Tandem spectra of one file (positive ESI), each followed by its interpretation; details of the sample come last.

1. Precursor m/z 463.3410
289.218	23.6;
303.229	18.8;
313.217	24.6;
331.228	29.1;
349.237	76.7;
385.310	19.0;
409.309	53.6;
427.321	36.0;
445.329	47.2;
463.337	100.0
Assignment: Precursor loses H2O to 445.329, 3 H2O to 409.309.

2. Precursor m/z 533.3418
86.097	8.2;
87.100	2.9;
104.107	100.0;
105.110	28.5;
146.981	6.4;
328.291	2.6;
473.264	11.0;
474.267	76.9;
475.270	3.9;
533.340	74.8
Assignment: Precursor loses C3H9N to 474.267. Fragments with one fitting formula: 104.107 C5H14NO+, 86.097 C5H12N+. Commonly read as 104.107 (choline), though other structures fit.

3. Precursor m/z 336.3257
57.070	49.4 = C4H9+;
67.054	54.4 = C5H7+;
69.070	65.5 = C5H9+;
81.070	100.0 = C6H9+;
83.086	46.0 = C6H11+;
95.086	85.3 = C7H11+;
97.101	45.5 = C7H13+;
109.102	44.9 = C8H13+;
121.101	25.3 = C9H13+;
123.117	25.2 = C9H15+
Assignment: A weak lead: FA 22:2 amide, C22H41NO, [M+H]+. (p = 0.60).

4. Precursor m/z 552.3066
46.065	5.8 = C2H8N+;
104.107	6.8 = C5H14NO+;
120.965	29.0;
145.997	4.1 = C2H6NNaO3P+;
164.008	64.1 = C2H8NNaO4P+;
389.304	25.3 = C25H41O3+ loss of C2H7NNaO4P;
411.285	21.8 = C25H40NaO3+ loss of C2H8NO4P;
509.264	100.0 = C25H43NaO7P+ loss of C2H5N;
510.266	9.7;
552.306	86.4 = C27H48NNaO7P+ (precursor)
Assignment: Likely the lipid LPE 22:4 (C27H48NO7P, [M+Na]+). (p = 0.89).

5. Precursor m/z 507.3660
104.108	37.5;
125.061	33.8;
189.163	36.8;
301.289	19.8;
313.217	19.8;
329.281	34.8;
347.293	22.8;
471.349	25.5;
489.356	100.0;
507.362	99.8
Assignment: Precursor loses H2O to 489.356.

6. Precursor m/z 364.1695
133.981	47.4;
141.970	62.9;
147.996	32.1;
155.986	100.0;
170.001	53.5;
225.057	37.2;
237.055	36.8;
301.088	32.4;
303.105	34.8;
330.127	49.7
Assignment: Formula candidates: C18H26N3O3S+, score 0.12.

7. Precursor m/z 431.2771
107.085	11.5 = C8H11+;
119.085	4.4 = C9H11+;
121.103	5.2;
163.147	9.9 = C12H19+;
209.114	51.1 = C10H18NaO3+;
210.115	9.4;
211.132	5.5 = C12H19O3+;
223.168	6.7 = C14H23O2+;
245.151	100.0 = C14H22NaO2+ loss of C10H18O3;
246.154	10.1
Assignment: Ion formula probably C24H40NaO5+. (p = 0.85).

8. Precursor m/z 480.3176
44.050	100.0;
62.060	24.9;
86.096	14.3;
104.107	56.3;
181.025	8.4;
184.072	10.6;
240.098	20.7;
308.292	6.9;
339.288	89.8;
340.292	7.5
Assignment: Fragments with one fitting formula: 104.107 C5H14NO+, 86.096 C5H12N+, 62.060 C2H8NO+, 44.050 C2H6N+. Commonly read as 104.107 (choline), though other structures fit.

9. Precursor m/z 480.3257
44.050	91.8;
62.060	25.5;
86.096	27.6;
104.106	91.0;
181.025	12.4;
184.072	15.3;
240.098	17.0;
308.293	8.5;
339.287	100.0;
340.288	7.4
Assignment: Fragments with one fitting formula: 104.106 C5H14NO+, 86.096 C5H12N+, 62.060 C2H8NO+, 44.050 C2H6N+. Commonly read as 104.106 (choline), though other structures fit.

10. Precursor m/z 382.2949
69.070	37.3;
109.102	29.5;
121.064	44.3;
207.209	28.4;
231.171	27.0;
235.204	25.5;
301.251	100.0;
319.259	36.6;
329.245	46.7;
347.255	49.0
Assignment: Ion formula C22H40NO4+; adduct and structure open.

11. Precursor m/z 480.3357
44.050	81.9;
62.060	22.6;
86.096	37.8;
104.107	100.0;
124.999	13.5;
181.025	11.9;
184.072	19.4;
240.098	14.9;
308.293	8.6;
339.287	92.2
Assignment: Formula candidates: C24H50NO6S+, score 0.30. Fragments with one fitting formula: 104.107 C5H14NO+, 86.096 C5H12N+, 62.060 C2H8NO+, 44.050 C2H6N+. Commonly read as 104.107 (choline), though other structures fit.

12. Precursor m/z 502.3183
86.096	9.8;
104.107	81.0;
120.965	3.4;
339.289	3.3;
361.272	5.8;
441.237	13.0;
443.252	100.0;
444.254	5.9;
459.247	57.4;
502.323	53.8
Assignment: Fragments with one fitting formula: 104.107 C5H14NO+, 86.096 C5H12N+. Commonly read as 104.107 (choline), though other structures fit.

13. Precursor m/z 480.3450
44.050	22.2 = C2H6N+;
62.060	4.4 = C2H8NO+;
86.096	10.8 = C5H12N+;
104.107	37.2 = C5H14NO+;
124.999	3.3 = C2H6O4P+;
181.025	5.0 = C5H10O5P+;
184.073	6.2 = C5H15NO4P+;
240.099	8.5 = C8H19NO5P+;
339.288	18.3 = C21H39O3+ loss of C3H12NO3P;
480.344	100.0 = C24H51NO6P+ (precursor)
Assignment: Ion C24H51NO6P+, likely [M+H]+ of C24H50NO6P; structure open. (p = 0.89).

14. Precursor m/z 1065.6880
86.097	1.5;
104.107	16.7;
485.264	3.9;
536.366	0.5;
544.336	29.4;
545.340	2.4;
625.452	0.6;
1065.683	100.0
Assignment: Ion formula C52H104N2NaO14P2+; adduct and structure open.

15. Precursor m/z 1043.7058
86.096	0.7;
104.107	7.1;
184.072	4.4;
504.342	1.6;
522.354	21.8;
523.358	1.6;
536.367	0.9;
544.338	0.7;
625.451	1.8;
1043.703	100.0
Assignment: Ion formula C52H105N2O14P2+; adduct and structure open.

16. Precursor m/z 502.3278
86.096	15.1 = C5H12N+;
104.107	96.1 = C5H14NO+;
105.110	1.5;
339.289	1.9;
441.237	3.1;
443.252	100.0 = C21H41NaO6P+ loss of C3H9N;
444.254	6.9;
459.247	16.7;
460.254	1.4;
502.325	51.8 = C24H50NNaO6P+ (precursor)
Assignment: Ion C24H50NNaO6P+, likely [M+Na]+ of C24H50NO6P; structure open. (p = 0.99).

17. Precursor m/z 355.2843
67.055	30.0 = C5H7+;
69.070	29.2 = C5H9+;
81.070	81.8 = C6H9+;
83.086	28.9 = C6H11+;
95.085	100.0 = C7H11+;
109.101	48.1 = C8H13+;
123.118	22.2;
245.225	31.2 = C18H29+ loss of C3H10O4;
263.234	30.8;
355.279	23.0
Assignment: Ion C21H39O4+, likely [M+H]+ of C21H38O4; structure open. (p = 0.96).

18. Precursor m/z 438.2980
44.050	100.0 = C2H6N+;
84.080	3.6;
97.101	3.6;
155.010	8.9 = C3H8O5P+;
266.283	97.8 = C18H36N+ loss of C3H9O6P;
267.286	7.0;
284.294	50.3 = C18H38NO+ loss of C3H7O5P;
364.260	13.3 = C18H39NO4P+ loss of C3H6O2;
420.286	28.9 = C21H43NO5P+ loss of H2O;
438.297	40.3 = C21H45NO6P+ (precursor)
Assignment: Likely the lipid LPE O-16:1 (C21H44NO6P, [M+H]+). (p = 0.75).

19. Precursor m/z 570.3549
86.096	18.3 = C5H12N+;
104.106	6.2 = C5H14NO+;
146.981	51.4 = C2H5NaO4P+;
184.071	10.7;
365.303	9.3;
387.286	4.7 = C23H40NaO3+ loss of C5H14NO4P;
502.324	5.0 = C24H50NNaO6P+ loss of C4H4O;
511.278	83.8 = C25H45NaO7P+ loss of C3H9N;
512.277	6.5;
570.351	100.0 = C28H54NNaO7P+ (precursor)
Assignment: A weak lead: LPC 20:2, C28H54NO7P, [M+Na]+. (p = 0.51).

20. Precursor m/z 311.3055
43.055	4.1 = C3H7+;
55.055	4.0 = C4H7+;
57.070	11.1 = C4H9+;
71.086	7.7 = C5H11+;
83.086	5.4 = C6H11+;
85.101	4.1 = C6H13+;
100.112	36.0 = C6H14N+;
186.221	44.2 = C12H28N+ loss of C7H11NO;
229.227	49.4 = C13H29N2O+ loss of C6H10;
311.305	100.0 = C19H39N2O+ (precursor)
Assignment: [M+H]+ of C19H38N2O; probably 1-cyclohexyl-3-dodecylurea, CCCCCCCCCCCCNC(=O)NC1CCCCC1 or a near isomer. (p = 0.81).
Structure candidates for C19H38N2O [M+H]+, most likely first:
1-cyclohexyl-3-dodecylurea, CCCCCCCCCCCCNC(=O)NC1CCCCC1 0.81
not listed 0.19

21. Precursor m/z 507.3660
104.107	4.2;
125.060	3.3 = C7H9O2+;
211.130	10.5 = C10H20NaO3+;
301.214	3.3 = C18H30NaO2+;
319.224	50.6 = C18H32NaO3+ loss of C10H20O3;
320.227	3.3;
337.234	5.2 = C18H34NaO4+ loss of C10H18O2;
347.288	3.0;
489.353	10.0 = C28H50NaO5+ loss of H2O;
507.364	100.0 = C28H52NaO6+ (precursor)
Assignment: Ion C28H52NaO6+, likely [M+Na]+ of C28H52O6; structure open. (p = 0.74).

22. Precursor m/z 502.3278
86.096	17.1 = C5H12N+;
104.107	14.9 = C5H14NO+;
121.101	2.2;
169.117	2.3;
361.273	4.2 = C23H37O3+ loss of CH13NNaO3P;
441.235	2.0;
443.251	100.0 = C21H41NaO6P+ loss of C3H9N;
444.255	6.7;
459.245	15.0;
502.325	54.2 = C24H50NNaO6P+ (precursor)
Assignment: Ion C24H50NNaO6P+, likely [M+Na]+ of C24H50NO6P; structure open. (p = 0.95).

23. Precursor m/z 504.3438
86.096	12.2 = C5H12N+;
104.107	67.7 = C5H14NO+;
105.111	1.3;
146.981	1.8;
445.269	100.0 = C21H43NaO6P+ loss of C3H9N;
446.272	6.6;
504.342	52.6 = C24H52NNaO6P+ (precursor)
Assignment: A weak lead: LPC O-16:0, C24H52NO6P, [M+Na]+. (p = 0.64).

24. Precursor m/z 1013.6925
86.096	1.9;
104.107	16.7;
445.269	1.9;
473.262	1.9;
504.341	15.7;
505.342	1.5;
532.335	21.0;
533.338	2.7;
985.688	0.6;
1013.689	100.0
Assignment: Fragments with one fitting formula: 104.107 C5H14NO+, 86.096 C5H12N+. Commonly read as 104.107 (choline), though other structures fit.

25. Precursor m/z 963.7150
59.048	0.9;
86.095	1.5 = C5H12N+;
104.107	14.7 = C5H14NO+;
482.358	35.8 = C24H53NO6P+;
483.365	1.6 = C23H51N2O8+;
496.374	1.4;
504.340	2.8;
505.344	3.9;
585.461	1.9 = C29H66N2O7P+;
963.710	100.0 = C48H105N2O12P2+ (precursor)
Assignment: Ion formula probably C48H105N2O12P2+. (p = 0.89).

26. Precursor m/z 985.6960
104.107	19.3 = C5H14NO+;
445.266	7.6;
482.356	1.3;
504.341	51.0 = C24H52NNaO6P+;
505.346	3.4;
532.337	2.7;
533.341	1.4;
544.336	1.2;
585.458	2.2 = C29H66N2O7P+;
985.692	100.0 = C48H104N2NaO12P2+ (precursor)
Assignment: Ion formula probably C48H104N2NaO12P2+. Likely class: Glycerophospholipids. (p = 0.84).

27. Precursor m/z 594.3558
86.096	8.6 = C5H12N+;
104.107	100.0 = C5H14NO+;
146.981	3.0;
184.072	1.4;
389.301	1.1;
535.278	68.0 = C27H45NaO7P+ loss of C3H9N;
536.280	4.5;
548.300	1.0;
594.352	77.8 = C30H54NNaO7P+ (precursor)
Assignment: A weak lead: LPC 22:4, C30H54NO7P, [M+Na]+. (p = 0.62).

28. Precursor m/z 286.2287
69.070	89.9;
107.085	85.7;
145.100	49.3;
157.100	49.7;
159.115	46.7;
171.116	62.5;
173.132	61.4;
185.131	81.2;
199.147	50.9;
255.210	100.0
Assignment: Fragments with one fitting formula: 173.132 C13H17+, 171.116 C13H15+, 145.100 C11H13+, 107.085 C8H11+, 69.070 C5H9+.

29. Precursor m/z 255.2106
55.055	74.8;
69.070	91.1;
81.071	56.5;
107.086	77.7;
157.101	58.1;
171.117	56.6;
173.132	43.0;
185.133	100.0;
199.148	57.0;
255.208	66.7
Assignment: Formula candidates: C19H27+, score 0.82. If C19H27+: fragments: 199.148 C15H19+, 185.133 C14H17+, 173.132 C13H17+, 171.117 C13H15+, 157.101 C12H13+, 107.086 C8H11+, 81.071 C6H9+, 69.070 C5H9+, 55.055 C4H7+. Precursor loses C4H8 to 199.148.

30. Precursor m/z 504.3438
86.061	3.2;
86.096	11.9 = C5H12N+;
104.107	79.0 = C5H14NO+;
146.981	3.6;
225.108	2.0;
245.149	8.9;
283.187	24.1;
445.267	100.0 = C21H43NaO6P+ loss of C3H9N;
446.271	6.6;
504.341	64.6 = C24H52NNaO6P+ (precursor)
Assignment: A weak lead: LPC O-16:0, C24H52NO6P, [M+Na]+. (p = 0.63).

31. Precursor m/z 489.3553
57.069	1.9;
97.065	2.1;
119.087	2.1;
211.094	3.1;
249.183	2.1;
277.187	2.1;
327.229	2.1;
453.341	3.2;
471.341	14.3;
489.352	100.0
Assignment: Fragments with one fitting formula: 97.065 C6H9O+, 57.069 C4H9+.

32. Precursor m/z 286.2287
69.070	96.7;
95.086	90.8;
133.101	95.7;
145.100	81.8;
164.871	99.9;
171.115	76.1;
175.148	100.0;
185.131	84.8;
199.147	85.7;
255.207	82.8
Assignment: Fragments with one fitting formula: 145.100 C11H13+, 133.101 C10H13+, 95.086 C7H11+, 69.070 C5H9+.

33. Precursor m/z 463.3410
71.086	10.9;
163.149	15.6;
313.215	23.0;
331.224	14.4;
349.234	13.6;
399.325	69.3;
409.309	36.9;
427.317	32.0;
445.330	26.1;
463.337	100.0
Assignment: Precursor loses H2O to 445.330, 3 H2O to 409.309, CH2O2 + H2O to 399.325. Fragments with one fitting formula: 71.086 C5H11+.

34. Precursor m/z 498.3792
211.132	46.5 = C12H19O3+;
327.231	29.1;
345.240	31.0;
361.310	32.0 = C24H41O2+ loss of C4H11NO4;
363.250	22.0;
403.318	35.4;
409.308	27.0 = C28H41O2+ loss of H11NO4;
427.320	42.6 = C28H43O3+ loss of H9NO3;
445.330	74.4 = C28H45O4+ loss of 2 H2O + NH3;
463.340	100.0 = C28H47O5+ loss of H2O + NH3
Assignment: Ion C28H52NO6+, likely [M+NH4]+ of C28H48O6; structure open. (p = 0.81).
Structure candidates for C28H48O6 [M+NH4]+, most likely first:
Brassinolide, CC(C)C(C)C(O)C(O)C(C)C1CCC2C3COC(=O)C4CC(O)C(O)CC4(C)C3CCC12C 0.12
not listed 0.88

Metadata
Organism: Homo sapiens
Acquired on: 6545 Q-TOF LC/MS
Study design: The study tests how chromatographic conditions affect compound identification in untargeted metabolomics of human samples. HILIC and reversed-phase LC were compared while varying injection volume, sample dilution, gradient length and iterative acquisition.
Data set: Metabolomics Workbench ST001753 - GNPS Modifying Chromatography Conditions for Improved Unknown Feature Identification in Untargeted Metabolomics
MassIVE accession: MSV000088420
